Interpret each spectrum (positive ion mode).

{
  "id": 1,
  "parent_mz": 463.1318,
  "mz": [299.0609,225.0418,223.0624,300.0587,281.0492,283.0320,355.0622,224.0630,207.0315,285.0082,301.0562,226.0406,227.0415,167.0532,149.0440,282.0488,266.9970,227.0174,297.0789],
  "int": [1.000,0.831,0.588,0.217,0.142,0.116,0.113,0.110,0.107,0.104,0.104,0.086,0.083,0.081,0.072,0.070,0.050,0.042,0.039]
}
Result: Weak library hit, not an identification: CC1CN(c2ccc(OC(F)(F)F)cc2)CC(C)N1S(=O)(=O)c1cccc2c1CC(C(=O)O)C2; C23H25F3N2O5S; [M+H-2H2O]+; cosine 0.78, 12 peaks. Observed at 496 s.

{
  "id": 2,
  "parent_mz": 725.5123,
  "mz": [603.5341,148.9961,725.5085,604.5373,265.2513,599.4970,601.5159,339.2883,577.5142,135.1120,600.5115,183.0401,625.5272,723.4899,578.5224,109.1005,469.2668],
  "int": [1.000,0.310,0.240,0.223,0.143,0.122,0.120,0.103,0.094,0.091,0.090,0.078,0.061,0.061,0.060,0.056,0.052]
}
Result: Ion C41H74O8P+, likely [M+H]+ of C41H73O8P; structure open. This scan alone may not settle the call. Observed at 558 s.
Ranked candidates for C41H73O8P [M+H]+: CCCCCC=CCC=CCCCCCCCC(=O)OCC(COP(=O)(O)OCC)OC(=O)CCCCCCCC=CCC=CCCCCC: 30%; CCC=CCC=CCC=CCCCCCCCCCC(=O)OC(COC(=O)CCCCCCCC=CCCCCCC)COP(=O)(O)OCC: 6%; not listed: 64%
Peaks: 725.5085: precursor; 625.5272: C38H74O4P+ (C3O4 lost); 603.5341: C39H71O4+; 601.5159: C39H69O4+; 469.2668: C25H42O6P+; 339.2883: C21H39O3+; 183.0401: C5H12O5P+; 109.1005: C8H13+

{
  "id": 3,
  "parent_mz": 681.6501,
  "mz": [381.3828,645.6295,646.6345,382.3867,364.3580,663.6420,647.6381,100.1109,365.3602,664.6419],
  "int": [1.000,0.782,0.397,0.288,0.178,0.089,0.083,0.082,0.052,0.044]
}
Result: [M+H]+ of C42H84N2O4; a weak lead is CCCCCCC(O)CCCCCCCCCCC(=O)NCCCCCCNC(=O)CCCCCCCCCCC(O)CCCCCC or something close to it. Likely class: Fatty Acyls. Observed at 578 s.
Ranked candidates for C42H84N2O4 [M+H]+: CCCCCCC(O)CCCCCCCCCCC(=O)NCCCCCCNC(=O)CCCCCCCCCCC(O)CCCCCC: 51%; CCCCCCCCC(O)CCCCCCCCC(=O)NCCCCCCNC(=O)CCCCCCCCC(O)CCCCCCCC: 4%; not listed: 45%
Peaks: 663.6420: C42H83N2O3+ (H2O lost); 645.6295: C42H81N2O2+ (2 H2O lost); 381.3828: C24H49N2O+; 364.3580: C24H46NO+; 100.1109: C6H14N+

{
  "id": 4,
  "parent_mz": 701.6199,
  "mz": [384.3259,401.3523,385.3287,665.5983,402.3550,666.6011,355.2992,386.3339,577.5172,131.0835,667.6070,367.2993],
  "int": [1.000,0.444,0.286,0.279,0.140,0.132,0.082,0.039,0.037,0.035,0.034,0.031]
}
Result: Ion formula probably C44H81N2O4+. Likely class: Fatty Acyls. Observed at 574 s.
Ranked candidates for C44H80N2O4 [M+H]+: CCCCCCC(O)CCCCCCCCCCC(=O)NCc1cccc(CNC(=O)CCCCCCCCCCC(O)CCCCCC)c1: 28%; CCCCCCC(O)CCCCCCCCCCC(=O)NCc1ccc(CNC(=O)CCCCCCCCCCC(O)CCCCCC)cc1: 17%; CCCCCCCC(O)CCCCCCCCCC(=O)NCc1cccc(CNC(=O)CCCCCCCCCC(O)CCCCCCC)c1: 3%; not listed: 52%
Peaks: 665.5983: C44H77N2O2+ (2 H2O lost); 401.3523: C26H45N2O+; 384.3259: C26H42NO+; 355.2992: C25H39O+

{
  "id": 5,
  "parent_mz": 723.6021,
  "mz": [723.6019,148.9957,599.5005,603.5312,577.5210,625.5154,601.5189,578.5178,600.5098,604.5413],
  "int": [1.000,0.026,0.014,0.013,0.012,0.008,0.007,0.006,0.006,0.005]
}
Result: Ion C44H80N2NaO4+, likely [M+Na]+ of C44H80N2O4; structure open. This ion alone may not settle the call. Observed at 575 s.
Peaks: 723.6019: precursor; 600.5098: C42H66NO+; 578.5178: C36H68NO4+; 148.9957: C4H2N2NaO3+

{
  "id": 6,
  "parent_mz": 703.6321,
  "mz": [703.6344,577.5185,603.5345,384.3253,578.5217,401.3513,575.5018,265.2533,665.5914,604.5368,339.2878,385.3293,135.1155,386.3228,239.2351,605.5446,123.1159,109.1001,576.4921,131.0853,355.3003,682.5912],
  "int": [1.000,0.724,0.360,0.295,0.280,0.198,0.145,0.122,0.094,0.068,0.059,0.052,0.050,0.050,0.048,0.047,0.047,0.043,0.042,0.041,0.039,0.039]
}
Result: [M+H]+ of C44H82N2O4; a weak lead is CCCCCCCCC=CCCCCCCCC(=O)OCC(CN1CCN(C)CC1)OC(=O)CCCCCCCC=CCCCCCCCC or something close to it. This scan alone may not settle the call. Observed at 578 s.
Ranked candidates for C44H82N2O4 [M+H]+: CCCCCCCCC=CCCCCCCCC(=O)OCC(CN1CCN(C)CC1)OC(=O)CCCCCCCC=CCCCCCCCC: 64%; not listed: 36%
Peaks: 703.6344: precursor; 603.5345: C39H71O4+; 577.5185: C37H69O4+; 576.4921: C36H66NO4+; 575.5018: C37H67O4+; 401.3513: C26H45N2O+; 386.3228: C22H44NO4+; 384.3253: C26H42NO+; 355.3003: C25H39O+; 339.2878: C21H39O3+; 239.2351: C16H31O+; 135.1155: C10H15+; 131.0853: C10H11+; 123.1159: C9H15+; 109.1001: C8H13+

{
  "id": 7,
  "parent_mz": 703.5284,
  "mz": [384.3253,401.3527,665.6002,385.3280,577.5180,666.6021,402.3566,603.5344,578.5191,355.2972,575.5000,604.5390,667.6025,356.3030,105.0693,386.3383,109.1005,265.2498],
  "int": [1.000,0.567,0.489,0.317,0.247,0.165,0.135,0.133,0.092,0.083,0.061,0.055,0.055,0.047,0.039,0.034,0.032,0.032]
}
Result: A weak lead: PA 36:1, C39H75O8P, [M+H]+. Observed at 573 s.
Peaks: 603.5344: C39H71O4+ (H5O4P lost); 577.5180: C37H69O4+; 575.5000: C37H67O4+; 355.2972: C25H39O+

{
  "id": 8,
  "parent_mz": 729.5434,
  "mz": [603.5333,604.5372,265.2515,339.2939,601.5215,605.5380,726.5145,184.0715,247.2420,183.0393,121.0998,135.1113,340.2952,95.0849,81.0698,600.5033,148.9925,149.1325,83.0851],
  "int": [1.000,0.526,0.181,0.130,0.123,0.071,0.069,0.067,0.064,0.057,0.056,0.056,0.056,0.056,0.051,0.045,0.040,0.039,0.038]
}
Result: Ion C41H78O8P+, likely [M+H]+ of C41H77O8P; structure open. Likely class: Glycerophospholipids. Observed at 550 s.
Ranked candidates for C41H77O8P [M+H]+: CCCCCCCCC=CCCCCCCCC(=O)OCC(COP(=O)(O)OCC)OC(=O)CCCCCCCC=CCCCCCCCC: 30%; CCCCCCCCC=CCCCCCCCC(=O)OCC(COP(=O)(OC)OC)OC(=O)CCCCCCCC=CCCCCCCCC: 7%; CCCCCCCC=CCCCCCCCC(=O)OCC(COP(=O)(O)OCC)OC(=O)CCCCCCCC=CCCCCCCCCC: 5%; not listed: 58%
Peaks: 603.5333: C39H71O4+; 601.5215: C39H69O4+; 247.2420: C18H31+; 121.0998: C9H13+; 95.0849: C7H11+; 81.0698: C6H9+

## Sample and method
Acquired on: maXis
Study design: Untargeted LC-MS/MS profiling of many fruit, vegetable and mixed food items from the Global FoodOmics project, each extracted with ethanol. The design is a catalogue of different foods, with blanks and standard mixes.
Run type: blank
Method: C18 UHPLC, positive mode, maXis Impact
Dataset: GFOP - Food - plate26 fruit/veg mixed
Repository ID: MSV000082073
